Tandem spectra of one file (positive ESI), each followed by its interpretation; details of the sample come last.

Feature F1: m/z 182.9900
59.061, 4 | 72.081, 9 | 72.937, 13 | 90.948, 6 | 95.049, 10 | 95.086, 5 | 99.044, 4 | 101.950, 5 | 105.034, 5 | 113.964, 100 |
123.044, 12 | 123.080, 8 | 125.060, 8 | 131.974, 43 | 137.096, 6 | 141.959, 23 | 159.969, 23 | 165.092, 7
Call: Reads as inorganic or metal-containing ion. This scan alone may not settle the call. Estimated probability 0.78. Observed at 3.1 min.

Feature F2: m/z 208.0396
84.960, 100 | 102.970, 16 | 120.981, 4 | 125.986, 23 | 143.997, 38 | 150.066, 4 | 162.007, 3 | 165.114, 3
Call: Likely calcium adduct ion: CaC7H10N3O2+. Estimated probability 0.80. Observed at 3.1 min.

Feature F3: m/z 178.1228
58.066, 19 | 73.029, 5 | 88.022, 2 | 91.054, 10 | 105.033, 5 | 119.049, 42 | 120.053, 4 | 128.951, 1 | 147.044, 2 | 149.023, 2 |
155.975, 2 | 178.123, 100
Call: Ion C11H16NO+, likely [M]+ of C11H16NO; structure open. Estimated probability 0.83. Observed at 3.1 min.
Annotated peaks: 58.066 C3H8N+ (loss of C8H8O); 91.054 C7H7+ (loss of C4H9NO); 105.033 C7H5O+ (loss of C4H11N); 119.049 C8H7O+ (loss of C3H9N); 178.123 C11H16NO+ (precursor)
Ranked candidates for C11H16NO [M]+: 52% trimethyl(phenacyl)azanium, C[N+](C)(C)CC(=O)c1ccccc1; 48% something else

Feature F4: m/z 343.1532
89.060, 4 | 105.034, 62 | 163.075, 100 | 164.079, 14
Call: Tentatively Di(propylene glycol) dibenzoate, CC(COCC(C)OC(=O)c1ccccc1)OC(=O)c1ccccc1 (C20H22O5, [M+H]+). Class: Benzene and substituted derivatives. Estimated probability 0.61. Observed at 3.1 min.
Annotated peaks: 105.034 C7H5O+; 163.075 C10H11O2+ (loss of C10H12O3)
Ranked candidates for C20H22O5 [M+H]+: 61% Di(propylene glycol) dibenzoate, CC(COCC(C)OC(=O)c1ccccc1)OC(=O)c1ccccc1; 11% 2-(2-benzoyloxypropoxy)propyl benzoate, CC(COC(=O)c1ccccc1)OCC(C)OC(=O)c1ccccc1; 10% 3-(3-benzoyloxypropoxy)propyl benzoate, O=C(OCCCOCCCOC(=O)c1ccccc1)c1ccccc1; 9% 2-(1-benzoyloxypropan-2-yloxy)propyl benzoate, CC(COC(=O)c1ccccc1)OC(C)COC(=O)c1ccccc1; 9% something else

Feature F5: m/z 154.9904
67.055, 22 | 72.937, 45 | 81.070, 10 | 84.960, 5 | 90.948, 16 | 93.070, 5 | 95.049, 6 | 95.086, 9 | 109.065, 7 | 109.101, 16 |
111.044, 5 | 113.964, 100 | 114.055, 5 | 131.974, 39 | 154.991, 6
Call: Likely iron adduct ion: FeC4H7N2O+. Estimated probability 0.95. Observed at 3.2 min.

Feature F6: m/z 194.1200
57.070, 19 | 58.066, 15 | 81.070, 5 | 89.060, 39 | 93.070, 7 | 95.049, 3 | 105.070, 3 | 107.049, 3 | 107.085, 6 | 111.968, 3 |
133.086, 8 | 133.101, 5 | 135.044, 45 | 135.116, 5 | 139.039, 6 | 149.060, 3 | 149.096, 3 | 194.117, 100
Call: By mass alone: 89.060 C4H9O2+, 58.066 C3H8N+, 57.070 C4H9+. Possible markers: 89.060 (polyethylene glycol unit). No confident formula. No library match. Observed at 3.2 min.

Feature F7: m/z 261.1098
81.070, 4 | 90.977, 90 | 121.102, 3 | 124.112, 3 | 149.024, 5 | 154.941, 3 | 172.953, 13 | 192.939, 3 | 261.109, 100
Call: Composition C13H18NaO4+; not identified further. This ion alone may not settle the call. Some main peaks are unassigned, so the spectrum may be mixed. Observed at 3.2 min.

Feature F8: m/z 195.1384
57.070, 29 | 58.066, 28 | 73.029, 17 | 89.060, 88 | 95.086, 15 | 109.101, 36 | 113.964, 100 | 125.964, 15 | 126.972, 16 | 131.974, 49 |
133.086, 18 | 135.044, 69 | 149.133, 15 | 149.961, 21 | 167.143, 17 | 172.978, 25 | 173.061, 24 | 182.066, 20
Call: Ion C12H19O2+, likely [M+H]+ of C12H18O2; structure open. Observed at 3.2 min.

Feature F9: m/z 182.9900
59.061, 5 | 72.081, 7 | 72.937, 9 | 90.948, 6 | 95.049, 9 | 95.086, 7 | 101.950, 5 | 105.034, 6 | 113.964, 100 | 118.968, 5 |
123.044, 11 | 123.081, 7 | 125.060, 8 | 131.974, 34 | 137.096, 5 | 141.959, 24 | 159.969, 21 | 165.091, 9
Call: Reads as inorganic or metal-containing ion. This scan alone may not settle the call. Estimated probability 0.78. Observed at 3.3 min.

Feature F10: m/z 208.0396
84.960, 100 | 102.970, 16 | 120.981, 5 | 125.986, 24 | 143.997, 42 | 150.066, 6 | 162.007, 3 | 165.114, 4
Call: Likely calcium adduct ion: CaC7H10N3O2+. Estimated probability 0.80. Observed at 3.3 min.

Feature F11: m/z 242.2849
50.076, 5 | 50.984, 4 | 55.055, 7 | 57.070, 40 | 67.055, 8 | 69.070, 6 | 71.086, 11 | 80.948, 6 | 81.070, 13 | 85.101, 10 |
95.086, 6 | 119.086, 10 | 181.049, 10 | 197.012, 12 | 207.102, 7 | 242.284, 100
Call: Composition C16H36N+; not identified further. Observed at 3.3 min.

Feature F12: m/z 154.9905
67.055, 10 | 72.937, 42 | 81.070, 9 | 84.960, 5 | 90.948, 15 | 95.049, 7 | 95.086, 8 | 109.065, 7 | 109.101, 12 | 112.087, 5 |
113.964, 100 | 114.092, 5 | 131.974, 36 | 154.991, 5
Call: Likely iron adduct ion: FeC4H7N2O+. Estimated probability 0.96. Observed at 3.4 min.

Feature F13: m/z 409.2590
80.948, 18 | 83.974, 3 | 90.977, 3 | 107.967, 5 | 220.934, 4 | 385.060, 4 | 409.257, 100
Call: Ion formula probably C21H38NaO6+. This ion alone may not settle the call. Observed at 3.4 min.

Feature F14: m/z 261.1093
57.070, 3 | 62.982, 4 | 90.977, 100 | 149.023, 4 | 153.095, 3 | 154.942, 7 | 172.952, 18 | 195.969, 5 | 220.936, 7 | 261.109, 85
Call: Composition C13H18NaO4+; not identified further. This ion alone may not settle the call. Some main peaks are unassigned, so the spectrum may be mixed. Observed at 3.4 min.

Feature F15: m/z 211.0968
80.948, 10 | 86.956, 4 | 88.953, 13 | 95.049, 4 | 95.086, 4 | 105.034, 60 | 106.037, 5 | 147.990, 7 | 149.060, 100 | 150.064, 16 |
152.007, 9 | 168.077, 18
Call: Tentatively 2-(2-Hydroxyethoxy)ethyl benzoate, O=C(OCCOCCO)c1ccccc1 (C11H14O4, [M+H]+). Class: Benzene and substituted derivatives. Estimated probability 0.57. Observed at 3.4 min.
Annotated peaks: 105.034 C7H5O+ (loss of C4H10O3); 149.060 C9H9O2+ (loss of C2H6O2)
Ranked candidates for C11H14O4 [M+H]+: 57% 2-(2-Hydroxyethoxy)ethyl benzoate, O=C(OCCOCCO)c1ccccc1; 43% something else

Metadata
MS platform: Q Exactive
Study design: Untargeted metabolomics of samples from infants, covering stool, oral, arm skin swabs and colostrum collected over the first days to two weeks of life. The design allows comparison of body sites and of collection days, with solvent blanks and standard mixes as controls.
Run type: blank
Method: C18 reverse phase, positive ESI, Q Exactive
